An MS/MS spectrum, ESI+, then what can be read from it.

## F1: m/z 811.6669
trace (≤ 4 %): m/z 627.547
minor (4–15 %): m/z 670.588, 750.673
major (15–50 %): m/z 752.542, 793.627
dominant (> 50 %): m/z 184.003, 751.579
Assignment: Best ion formula, uncertain: C45H93N2NaO6P+. This scan alone may not settle the call. Retention 22.5 min.

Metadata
Organism: Homo sapiens
Instrument: LTQ Orbitrap Velos
Run details: material: cultured cells (lipid extract); time: 24 h post infection; method: positive ion mode lipidomics, LC-MS/MS; treatment: mock infection; strain: Huh7 cell line
Data set: A global lipid map defines a network essential for Zika virus replication
